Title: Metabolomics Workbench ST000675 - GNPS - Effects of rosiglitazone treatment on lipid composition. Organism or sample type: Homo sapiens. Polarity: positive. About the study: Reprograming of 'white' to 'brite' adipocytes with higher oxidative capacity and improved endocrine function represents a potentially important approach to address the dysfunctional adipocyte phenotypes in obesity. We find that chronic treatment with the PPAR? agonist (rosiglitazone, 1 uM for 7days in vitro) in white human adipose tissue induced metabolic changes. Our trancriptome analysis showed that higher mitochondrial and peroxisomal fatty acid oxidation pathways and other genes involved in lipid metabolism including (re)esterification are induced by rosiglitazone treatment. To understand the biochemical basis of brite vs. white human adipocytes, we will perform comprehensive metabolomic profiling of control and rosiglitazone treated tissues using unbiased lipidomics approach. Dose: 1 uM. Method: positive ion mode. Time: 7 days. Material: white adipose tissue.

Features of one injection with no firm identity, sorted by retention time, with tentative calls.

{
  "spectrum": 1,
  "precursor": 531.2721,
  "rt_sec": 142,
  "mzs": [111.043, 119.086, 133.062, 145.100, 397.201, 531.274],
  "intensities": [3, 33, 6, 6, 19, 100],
  "ann": ["C6H7O2+", "C9H11+", "", "", "C24H29O5+", "C33H39O6+ precursor"]
}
Best ion formula, uncertain: C33H39O6+. This ion alone may not settle the call. Confidence 0.63.

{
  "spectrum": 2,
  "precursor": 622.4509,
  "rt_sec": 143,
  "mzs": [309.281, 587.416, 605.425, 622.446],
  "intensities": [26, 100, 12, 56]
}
Ranked ion formulas (unconfirmed): C32H64NO10+ (score 0.57, explains 94%). Top candidate: [M+NH4]+ of C32H60O10. Assuming C32H64NO10+: peaks explained: 605.425 C32H61O10+, 587.416 C32H59O9+, 309.281 C20H37O2+. Precursor loses NH3 to 605.425, H2O + NH3 to 587.416.

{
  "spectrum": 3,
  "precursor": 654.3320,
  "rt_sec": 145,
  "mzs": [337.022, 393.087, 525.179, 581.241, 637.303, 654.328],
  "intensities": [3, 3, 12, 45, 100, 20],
  "ann": ["", "", "C25H35O8P2+", "C29H43O8P2+", "C33H51O8P2+", "C33H54NO8P2+ precursor"]
}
Tentatively CC(C)(C)c1ccc(OP2(=O)OCC3(CO2)COP(=O)(Oc2ccc(C(C)(C)C)cc2C(C)(C)C)OC3)c(C(C)(C)C)c1 (C33H50O8P2, [M+NH4]+). Confidence 0.63.
Ranked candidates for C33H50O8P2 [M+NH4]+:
- CC(C)(C)c1ccc(OP2(=O)OCC3(CO2)COP(=O)(Oc2ccc(C(C)(C)C)cc2C(C)(C)C)OC3)c(C(C)(C)C)c1: 63%
- other: 37%

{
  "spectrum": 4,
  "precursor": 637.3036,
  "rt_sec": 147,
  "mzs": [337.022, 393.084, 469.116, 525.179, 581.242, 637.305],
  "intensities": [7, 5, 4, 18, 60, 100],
  "ann": ["", "C15H23O8P2+", "C21H27O8P2+", "C25H35O8P2+", "C29H43O8P2+", "C33H51O8P2+ precursor"]
}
Best ion formula, uncertain: C33H51O8P2+. This ion alone may not settle the call. Confidence 0.76.

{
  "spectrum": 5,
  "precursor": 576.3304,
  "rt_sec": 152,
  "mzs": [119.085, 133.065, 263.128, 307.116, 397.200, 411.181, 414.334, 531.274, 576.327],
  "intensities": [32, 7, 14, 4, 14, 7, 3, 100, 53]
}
Ranked ion formulas (unconfirmed): C35H46NO6+ (score 0.24, explains 100%). Precursor loses C2H7N to 531.274. Fragments with one fitting formula: 119.085 C9H11+.

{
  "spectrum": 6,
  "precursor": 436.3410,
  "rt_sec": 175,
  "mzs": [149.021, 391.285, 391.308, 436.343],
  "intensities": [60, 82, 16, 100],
  "ann": ["", "C24H39O4+", "C24H41NO3+•", "C26H46NO4+ precursor"]
}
Likely formula C26H42O4 ([M+NH4]+, ion C26H46NO4+). A better scan would help confirm this. Confidence 0.88.

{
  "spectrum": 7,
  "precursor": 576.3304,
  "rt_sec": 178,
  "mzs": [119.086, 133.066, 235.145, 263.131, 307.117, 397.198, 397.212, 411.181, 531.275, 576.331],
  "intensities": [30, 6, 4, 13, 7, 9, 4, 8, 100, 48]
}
Precursor loses C2H7N to 531.275. Fragments with one fitting formula: 119.086 C9H11+.

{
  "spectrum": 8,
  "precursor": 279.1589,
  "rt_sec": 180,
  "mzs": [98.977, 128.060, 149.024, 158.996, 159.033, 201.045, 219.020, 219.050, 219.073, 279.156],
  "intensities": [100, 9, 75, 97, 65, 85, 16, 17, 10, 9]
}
Likely calcium adduct ion: CaC10H27N2O4+. Confidence 0.73.

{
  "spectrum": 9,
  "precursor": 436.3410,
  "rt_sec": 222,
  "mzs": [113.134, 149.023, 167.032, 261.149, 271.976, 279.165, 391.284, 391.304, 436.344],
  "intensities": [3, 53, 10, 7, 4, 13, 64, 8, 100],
  "ann": ["", "C8H5O3+", "", "", "", "", "C24H39O4+", "", "C26H46NO4+ precursor"]
}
Best ion formula, uncertain: C26H46NO4+. The call may need more than this one scan. Confidence 0.65.

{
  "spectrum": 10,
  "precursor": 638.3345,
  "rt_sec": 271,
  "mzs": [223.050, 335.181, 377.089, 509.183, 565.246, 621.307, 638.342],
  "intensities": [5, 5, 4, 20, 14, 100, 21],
  "ann": ["", "C26H23+", "C15H23O7P2+", "C25H35O7P2+", "C29H43O7P2+", "C33H51O7P2+", "C33H54NO7P2+ precursor"]
}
Best ion formula, uncertain: C33H54NO7P2+. Confidence 0.59.
Ranked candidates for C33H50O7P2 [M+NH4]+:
- CC(C)(C)c1ccc(OP2OCC3(CO2)COP(=O)(Oc2ccc(C(C)(C)C)cc2C(C)(C)C)OC3)c(C(C)(C)C)c1: 37%
- other: 63%

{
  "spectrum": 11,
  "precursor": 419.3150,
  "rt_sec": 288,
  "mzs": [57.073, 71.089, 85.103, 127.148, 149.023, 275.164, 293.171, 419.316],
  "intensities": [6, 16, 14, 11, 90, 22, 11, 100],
  "ann": ["", "", "", "C9H19+", "C8H5O3+", "C17H23O3+", "", "C26H43O4+ precursor"]
}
[M+H]+ of C26H42O4; probably Diisononyl phthalate, CC(C)CCCCCCOC(=O)c1ccccc1C(=O)OCCCCCCC(C)C or a near isomer. Confidence 0.76.
Ranked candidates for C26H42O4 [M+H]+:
- Diisononyl phthalate, CC(C)CCCCCCOC(=O)c1ccccc1C(=O)OCCCCCCC(C)C: 76%
- Bis(3,5,5-trimethylhexyl) phthalate, CC(CCOC(=O)c1ccccc1C(=O)OCCC(C)CC(C)(C)C)CC(C)(C)C: 8%
- other: 16%

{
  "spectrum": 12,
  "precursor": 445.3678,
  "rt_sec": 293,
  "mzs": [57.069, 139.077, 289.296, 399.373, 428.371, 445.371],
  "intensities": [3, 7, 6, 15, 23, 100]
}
Best ion formula, uncertain: C29H49O3+. A better scan would help confirm this.

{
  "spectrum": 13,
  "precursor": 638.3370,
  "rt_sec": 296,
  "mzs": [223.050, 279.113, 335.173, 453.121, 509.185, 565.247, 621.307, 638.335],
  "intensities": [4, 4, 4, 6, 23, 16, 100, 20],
  "ann": ["", "", "C12H33O6P2+", "C21H27O7P2+", "C25H35O7P2+", "C29H43O7P2+", "C33H51O7P2+", "C33H54NO7P2+ precursor"]
}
Best ion formula, uncertain: C33H54NO7P2+. Confidence 0.59.
Ranked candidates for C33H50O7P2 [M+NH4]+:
- CC(C)(C)c1ccc(OP2OCC3(CO2)COP(=O)(Oc2ccc(C(C)(C)C)cc2C(C)(C)C)OC3)c(C(C)(C)C)c1: 37%
- other: 63%

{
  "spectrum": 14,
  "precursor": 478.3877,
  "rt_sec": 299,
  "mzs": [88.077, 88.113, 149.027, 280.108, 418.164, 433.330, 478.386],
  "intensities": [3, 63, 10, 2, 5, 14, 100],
  "ann": ["", "C5H14N+", "", "", "", "C27H45O4+", "C29H52NO4+ precursor"]
}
Best ion formula, uncertain: C29H52NO4+. Confidence 0.63.

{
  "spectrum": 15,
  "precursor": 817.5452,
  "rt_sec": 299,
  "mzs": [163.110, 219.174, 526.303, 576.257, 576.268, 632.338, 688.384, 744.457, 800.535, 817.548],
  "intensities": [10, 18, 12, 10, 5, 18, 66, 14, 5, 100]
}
Best ion formula, uncertain: C48H73N4O7+. A better scan would help confirm this.

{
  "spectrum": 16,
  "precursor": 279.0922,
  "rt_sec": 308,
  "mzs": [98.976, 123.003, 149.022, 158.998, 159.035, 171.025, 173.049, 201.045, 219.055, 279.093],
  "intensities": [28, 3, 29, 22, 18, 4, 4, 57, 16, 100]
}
[M+H]+ of C18H15OP: Triphenylphosphine oxide, O=P(c1ccccc1)(c1ccccc1)c1ccccc1, or an isomer much like it.

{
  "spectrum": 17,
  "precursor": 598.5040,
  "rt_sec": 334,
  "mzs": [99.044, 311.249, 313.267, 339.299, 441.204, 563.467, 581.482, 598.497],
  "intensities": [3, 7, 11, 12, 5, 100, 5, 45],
  "ann": ["", "", "", "", "", "C35H63O5+", "", ""]
}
Best ion formula, uncertain: C35H68NO6+.

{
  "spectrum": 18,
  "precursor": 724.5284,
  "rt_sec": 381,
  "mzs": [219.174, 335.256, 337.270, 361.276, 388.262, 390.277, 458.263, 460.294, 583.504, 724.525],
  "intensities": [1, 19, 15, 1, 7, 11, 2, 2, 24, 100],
  "ann": ["C15H23O+", "C21H35O3+", "", "", "", "", "", "", "", "C41H75NO7P+ precursor"]
}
A weak lead: PE O-36:5, C41H74NO7P, [M+H]+. Confidence 0.59.

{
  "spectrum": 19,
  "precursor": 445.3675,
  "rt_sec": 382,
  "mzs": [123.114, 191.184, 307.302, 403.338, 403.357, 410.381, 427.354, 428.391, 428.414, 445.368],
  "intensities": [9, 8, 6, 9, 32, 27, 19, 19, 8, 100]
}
Best ion formula, uncertain: C29H49O3+.

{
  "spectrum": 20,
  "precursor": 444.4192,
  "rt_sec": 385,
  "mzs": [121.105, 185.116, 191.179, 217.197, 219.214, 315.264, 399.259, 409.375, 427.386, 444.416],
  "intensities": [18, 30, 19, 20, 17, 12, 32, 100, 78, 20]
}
Ion formula C30H54NO+; adduct and structure open. Much of the strong signal is not assigned to this ion.

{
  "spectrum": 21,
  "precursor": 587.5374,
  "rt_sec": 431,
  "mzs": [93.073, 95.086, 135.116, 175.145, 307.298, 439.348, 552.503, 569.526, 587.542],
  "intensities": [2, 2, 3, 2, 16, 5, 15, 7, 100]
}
Precursor loses H2O + NH3 to 552.503. Fragments with one fitting formula: 95.086 C7H11+.

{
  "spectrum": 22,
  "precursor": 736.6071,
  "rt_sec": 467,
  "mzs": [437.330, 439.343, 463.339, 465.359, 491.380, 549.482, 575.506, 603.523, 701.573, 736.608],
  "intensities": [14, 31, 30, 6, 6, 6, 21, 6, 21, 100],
  "ann": ["", "C26H47O5+", "C28H47O5+", "C28H49O5+", "", "", "C37H67O4+", "", "C44H77O6+", "C44H82NO7+ precursor"]
}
Best ion formula, uncertain: C44H82NO7+. Confidence 0.61.

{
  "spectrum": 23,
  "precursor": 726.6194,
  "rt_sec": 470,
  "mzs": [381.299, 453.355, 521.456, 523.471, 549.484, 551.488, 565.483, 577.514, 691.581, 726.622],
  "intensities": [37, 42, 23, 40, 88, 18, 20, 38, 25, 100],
  "ann": ["C23H41O4+", "C27H49O5+", "C33H61O4+", "C33H63O4+", "C35H65O4+", "", "C35H65O5+", "", "", "C43H84NO7+ precursor"]
}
Best ion formula, uncertain: C43H84NO7+.

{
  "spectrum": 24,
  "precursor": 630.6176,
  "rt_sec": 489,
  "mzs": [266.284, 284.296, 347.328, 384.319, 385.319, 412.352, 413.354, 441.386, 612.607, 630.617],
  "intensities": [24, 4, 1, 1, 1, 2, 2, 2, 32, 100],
  "ann": ["C18H36N+", "C18H38NO+", "", "", "", "", "", "", "C42H78NO+", "C42H80NO2+ precursor"]
}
[M+H]+ of C42H79NO2; probably N-(3-hydroxyoctadec-4-en-2-yl)tetracosa-2,4-dienamide, CCCCCCCCCCCCCC=CC(O)C(C)NC(=O)C=CC=CCCCCCCCCCCCCCCCCCCC or a near isomer. Confidence 0.72.
Ranked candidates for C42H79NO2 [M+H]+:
- N-(3-hydroxyoctadec-4-en-2-yl)tetracosa-2,4-dienamide, CCCCCCCCCCCCCC=CC(O)C(C)NC(=O)C=CC=CCCCCCCCCCCCCCCCCCCC: 72%
- other: 28%

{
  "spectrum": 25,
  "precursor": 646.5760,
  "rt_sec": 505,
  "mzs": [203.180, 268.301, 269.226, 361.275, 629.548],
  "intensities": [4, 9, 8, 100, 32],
  "ann": ["C15H23+", "C18H38N+", "C20H29+", "C23H37O3+", "C41H73O4+"]
}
Best ion formula, uncertain: C41H76NO4+.

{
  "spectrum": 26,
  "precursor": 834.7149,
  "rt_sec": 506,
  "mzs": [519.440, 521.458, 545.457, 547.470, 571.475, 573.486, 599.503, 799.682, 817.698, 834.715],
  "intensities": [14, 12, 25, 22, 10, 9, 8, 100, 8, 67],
  "ann": ["C33H59O4+", "C33H61O4+", "C35H61O4+", "C35H63O4+", "", "C37H65O4+", "", "C51H91O6+", "", "C51H96NO7+ precursor"]
}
Best ion formula, uncertain: C51H96NO7+.

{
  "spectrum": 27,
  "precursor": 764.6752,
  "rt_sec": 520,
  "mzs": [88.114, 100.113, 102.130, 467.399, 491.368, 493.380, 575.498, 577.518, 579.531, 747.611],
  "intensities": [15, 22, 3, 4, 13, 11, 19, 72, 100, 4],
  "ann": ["", "", "", "", "", "", "", "C37H69O4+", "C37H71O4+", ""]
}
Best ion formula, uncertain: C47H90NO6+. Confidence 0.83.

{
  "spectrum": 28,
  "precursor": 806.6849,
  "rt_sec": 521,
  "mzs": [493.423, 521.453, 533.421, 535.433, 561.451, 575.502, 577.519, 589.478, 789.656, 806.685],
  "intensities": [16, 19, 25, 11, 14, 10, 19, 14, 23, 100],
  "ann": ["C31H57O4+", "C33H61O4+", "C33H57O5+", "C33H59O5+", "C35H61O5+", "C37H67O4+", "C37H69O4+", "", "C49H89O7+", "C49H92NO7+ precursor"]
}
Best ion formula, uncertain: C49H92NO7+.

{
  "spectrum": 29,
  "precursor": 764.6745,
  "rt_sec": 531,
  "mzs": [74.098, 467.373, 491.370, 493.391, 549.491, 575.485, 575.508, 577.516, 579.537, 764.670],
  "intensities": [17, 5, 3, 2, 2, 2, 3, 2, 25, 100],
  "ann": ["", "C28H51O5+", "", "C30H53O5+", "C35H65O4+", "", "", "C37H69O4+", "C37H71O4+", "C47H90NO6+ precursor"]
}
Likely formula C47H86O6 ([M+NH4]+, ion C47H90NO6+). A better scan would help confirm this. Confidence 0.71.

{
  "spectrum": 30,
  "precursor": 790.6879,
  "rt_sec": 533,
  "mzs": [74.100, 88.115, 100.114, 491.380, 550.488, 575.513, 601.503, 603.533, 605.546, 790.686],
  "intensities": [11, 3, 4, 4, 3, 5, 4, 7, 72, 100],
  "ann": ["", "", "", "", "", "", "", "C39H71O4+", "C39H73O4+", "C49H92NO6+ precursor"]
}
Best ion formula, uncertain: C49H92NO6+.

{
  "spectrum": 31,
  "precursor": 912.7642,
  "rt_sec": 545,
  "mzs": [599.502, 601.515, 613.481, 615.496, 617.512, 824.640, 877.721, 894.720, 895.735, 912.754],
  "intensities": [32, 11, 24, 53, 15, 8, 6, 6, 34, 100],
  "ann": ["C39H67O4+", "C39H69O4+", "C39H65O5+", "C39H67O5+", "C39H69O5+", "", "", "", "C57H99O7+", "C57H102NO7+ precursor"]
}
Best ion formula, uncertain: C57H102NO7+.

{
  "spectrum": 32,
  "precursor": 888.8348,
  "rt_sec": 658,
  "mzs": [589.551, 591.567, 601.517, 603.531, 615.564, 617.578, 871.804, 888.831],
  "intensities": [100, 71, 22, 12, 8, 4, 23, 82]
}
Ion formula C57H110NO5+; adduct and structure open.

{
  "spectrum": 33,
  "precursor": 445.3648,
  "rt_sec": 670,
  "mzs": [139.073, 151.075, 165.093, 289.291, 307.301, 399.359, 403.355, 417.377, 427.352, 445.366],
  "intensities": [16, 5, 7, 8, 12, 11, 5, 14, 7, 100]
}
Best ion formula, uncertain: C29H49O3+. A better scan would help confirm this.

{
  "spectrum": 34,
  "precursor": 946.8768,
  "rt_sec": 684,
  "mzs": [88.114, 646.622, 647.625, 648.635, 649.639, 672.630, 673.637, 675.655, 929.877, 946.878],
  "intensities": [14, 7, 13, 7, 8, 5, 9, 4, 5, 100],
  "ann": ["", "", "", "", "", "C44H82NO3+", "", "", "C60H115NO5+•", "C60H116NO6+ precursor"]
}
Best ion formula, uncertain: C60H116NO6+. Class: Glycerolipids. Confidence 0.87.
